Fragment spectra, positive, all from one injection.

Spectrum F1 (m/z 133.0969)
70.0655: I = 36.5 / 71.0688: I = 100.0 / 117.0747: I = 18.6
C5H13N2O2+; most likely C5H12N2O2 as [M+H]+. No structure assigned. Some main peaks are unassigned, so the spectrum may be mixed. Retention time: 1034 s. Collision energy 53.

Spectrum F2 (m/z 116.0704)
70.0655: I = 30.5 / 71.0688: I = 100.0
C5H10NO2+; most likely C5H9NO2 as [M+H]+. No structure assigned. Some main peaks are unassigned, so the spectrum may be mixed. Retention time: 1034 s. Collision energy 53.

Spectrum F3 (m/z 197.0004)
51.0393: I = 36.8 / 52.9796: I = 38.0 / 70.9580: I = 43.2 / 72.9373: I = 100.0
Reads as inorganic or metal-containing ion. (p = 0.65). Retention time: 1034 s. Collision energy 53.

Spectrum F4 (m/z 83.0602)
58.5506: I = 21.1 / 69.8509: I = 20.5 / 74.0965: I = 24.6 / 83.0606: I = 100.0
Composition C4H7N2+; not identified further. A better scan would help confirm this. Retention time: 1036 s. Collision energy 53.

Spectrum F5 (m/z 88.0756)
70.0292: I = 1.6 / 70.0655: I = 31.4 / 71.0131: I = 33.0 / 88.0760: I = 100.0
C4H10NO+; most likely C4H9NO as [M+H]+. No structure assigned. Retention time: 1037 s. Collision energy 53.

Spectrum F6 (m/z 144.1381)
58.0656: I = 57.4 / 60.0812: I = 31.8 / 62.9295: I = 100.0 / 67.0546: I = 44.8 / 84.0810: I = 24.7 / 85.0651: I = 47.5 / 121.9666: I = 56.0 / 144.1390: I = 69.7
Composition C8H18NO+; not identified further. (p = 1.00). Retention time: 1037 s. Collision energy 53.
Fragment ions: 58.0656 C3H8N+ loss of C5H10O | 60.0812 C3H10N+ loss of C5H8O | 67.0546 C5H7+ loss of C3H11NO | 84.0810 C5H10N+ loss of C3H8O | 85.0651 C5H9O+ loss of C3H9N | 144.1390 precursor
Chance of each structure for C8H18NO [M]+: N,N,N-trimethyl-N-(4-oxopentyl)ammonium, CC(=O)CCC[N+](C)(C)C: 8% | C=C(C)C(O)C[N+](C)(C)C (in silico): 6% | (2-cyclopropyl-2-hydroxyethyl)-trimethylazanium, C[N+](C)(C)CC(O)C1CC1: 5% | CC=CC(O)C[N+](C)(C)C (in silico): 5% | trimethyl(5-oxopentyl)azanium, C[N+](C)(C)CCCCC=O: 3% | something else: 73%

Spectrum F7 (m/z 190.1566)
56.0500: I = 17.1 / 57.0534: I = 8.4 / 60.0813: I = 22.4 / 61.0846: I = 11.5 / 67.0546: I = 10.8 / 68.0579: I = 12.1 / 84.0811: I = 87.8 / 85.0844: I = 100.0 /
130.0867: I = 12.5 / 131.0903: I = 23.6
No confident formula. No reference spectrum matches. The spectrum may be mixed. Retention time: 1037 s. Collision energy 53.

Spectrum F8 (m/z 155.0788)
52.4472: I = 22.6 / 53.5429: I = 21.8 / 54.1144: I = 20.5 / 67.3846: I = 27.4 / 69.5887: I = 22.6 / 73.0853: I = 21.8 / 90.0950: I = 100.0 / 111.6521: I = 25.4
Composition C5H12N2NaO2+; not identified further. This ion alone may not settle the call. Some main peaks are unassigned, so the spectrum may be mixed. The spectrum may be mixed. Retention time: 1037 s. Collision energy 53.

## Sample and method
Source: Rattus norvegicus
Acquired on: Thermo Q Exactive Orbitrap
Run details: material: serum; treatment: fluoxetine; health: chronic social isolation (depression model); dose: 15 mg/kg/day; time: 3 weeks treatment; group: Chronic social isolation
Data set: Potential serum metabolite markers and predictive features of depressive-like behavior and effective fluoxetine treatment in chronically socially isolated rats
